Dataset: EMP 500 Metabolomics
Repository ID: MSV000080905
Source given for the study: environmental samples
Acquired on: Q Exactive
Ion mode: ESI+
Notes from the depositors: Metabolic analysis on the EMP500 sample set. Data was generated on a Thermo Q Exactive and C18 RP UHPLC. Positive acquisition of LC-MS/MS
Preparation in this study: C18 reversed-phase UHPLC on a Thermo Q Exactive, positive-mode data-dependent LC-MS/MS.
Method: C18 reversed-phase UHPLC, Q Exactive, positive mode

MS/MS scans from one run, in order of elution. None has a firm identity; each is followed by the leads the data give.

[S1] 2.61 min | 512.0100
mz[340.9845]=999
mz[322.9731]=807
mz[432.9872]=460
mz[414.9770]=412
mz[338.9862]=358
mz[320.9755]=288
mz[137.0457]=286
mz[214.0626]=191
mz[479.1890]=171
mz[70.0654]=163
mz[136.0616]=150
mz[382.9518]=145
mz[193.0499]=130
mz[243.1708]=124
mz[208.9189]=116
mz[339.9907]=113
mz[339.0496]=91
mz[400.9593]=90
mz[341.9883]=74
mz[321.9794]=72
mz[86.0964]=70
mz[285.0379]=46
Reads as inorganic or metal-containing ion. (p = 0.80)

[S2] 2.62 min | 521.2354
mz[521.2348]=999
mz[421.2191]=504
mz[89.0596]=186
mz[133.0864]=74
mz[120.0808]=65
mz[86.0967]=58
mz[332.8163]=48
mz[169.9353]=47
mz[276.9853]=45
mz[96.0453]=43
By mass alone: 133.0864 C6H13O3+, 120.0808 C8H10N+, 96.0453 C5H6NO+, 89.0596 C4H9O2+, 86.0967 C5H12N+.

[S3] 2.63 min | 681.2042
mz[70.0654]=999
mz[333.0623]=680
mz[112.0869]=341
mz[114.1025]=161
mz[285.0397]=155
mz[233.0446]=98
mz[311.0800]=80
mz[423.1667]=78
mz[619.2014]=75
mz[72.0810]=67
By mass alone: 72.0810 C4H10N+, 70.0654 C4H8N+.

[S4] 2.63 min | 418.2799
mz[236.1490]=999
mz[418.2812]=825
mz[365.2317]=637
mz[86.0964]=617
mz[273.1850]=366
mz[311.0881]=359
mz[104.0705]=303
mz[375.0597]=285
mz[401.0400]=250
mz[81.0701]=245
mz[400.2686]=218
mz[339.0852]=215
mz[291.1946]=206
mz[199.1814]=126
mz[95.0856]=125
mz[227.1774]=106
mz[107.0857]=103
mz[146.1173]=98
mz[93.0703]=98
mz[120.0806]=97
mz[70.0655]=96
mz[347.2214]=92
Best ion formula, uncertain: C21H40NO7+. This scan alone may not settle the call. (p = 0.78).
Fragment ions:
  418.2812 C21H40NO7+ (precursor)
  400.2686 C21H38NO6+
  365.2317 C21H33O5+
  347.2214 C21H31O4+
  291.1946 C18H27O3+
  273.1850 C18H25O2+
  236.1490 C10H22NO5+
  146.1173 C7H16NO2+
  120.0806 C8H10N+
  107.0857 C8H11+
  104.0705 C4H10NO2+
  95.0856 C7H11+
  93.0703 C7H9+
  86.0964 C5H12N+
  81.0701 C6H9+
  70.0655 C4H8N+

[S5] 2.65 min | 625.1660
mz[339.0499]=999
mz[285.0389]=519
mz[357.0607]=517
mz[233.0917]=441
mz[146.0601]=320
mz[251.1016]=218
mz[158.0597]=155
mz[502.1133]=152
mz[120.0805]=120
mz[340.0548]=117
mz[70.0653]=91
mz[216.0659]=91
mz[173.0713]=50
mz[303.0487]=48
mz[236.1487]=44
By mass alone: 120.0805 C8H10N+, 70.0653 C4H8N+.

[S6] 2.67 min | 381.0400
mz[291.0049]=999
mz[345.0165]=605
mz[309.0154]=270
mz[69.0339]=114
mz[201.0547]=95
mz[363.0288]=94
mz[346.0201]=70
Candidate ion formulas, none certain: C15H13N2O8S+ (score 0.10, explains 89%). By mass alone: 69.0339 C4H5O+.

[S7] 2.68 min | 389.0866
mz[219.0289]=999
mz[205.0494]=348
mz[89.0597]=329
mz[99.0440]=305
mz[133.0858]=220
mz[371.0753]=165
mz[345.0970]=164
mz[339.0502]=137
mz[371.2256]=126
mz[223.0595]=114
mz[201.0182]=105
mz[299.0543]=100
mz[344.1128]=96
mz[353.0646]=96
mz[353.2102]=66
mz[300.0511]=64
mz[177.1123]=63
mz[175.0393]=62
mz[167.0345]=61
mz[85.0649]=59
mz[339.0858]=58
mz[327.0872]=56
Best ion formula, uncertain: C19H17O9+. (p = 0.83).
Fragment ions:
  371.0753 C19H15O8+
  353.0646 C19H13O7+
  345.0970 C18H17O7+
  339.0502 C18H11O7+
  327.0872 C18H15O6+
  299.0543 C16H11O6+
  223.0595 C11H11O5+
  219.0289 C11H7O5+
  205.0494 C11H9O4+
  175.0393 C10H7O3+
  167.0345 C8H7O4+
  99.0440 C5H7O2+
  89.0597 C4H9O2+
  85.0649 C5H9O+

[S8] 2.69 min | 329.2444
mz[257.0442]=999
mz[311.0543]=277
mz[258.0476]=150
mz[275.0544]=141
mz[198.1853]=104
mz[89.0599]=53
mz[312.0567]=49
Best ion formula, uncertain: C17H33N2O4+. This scan alone may not settle the call. Much of the strong signal is not assigned to this ion.
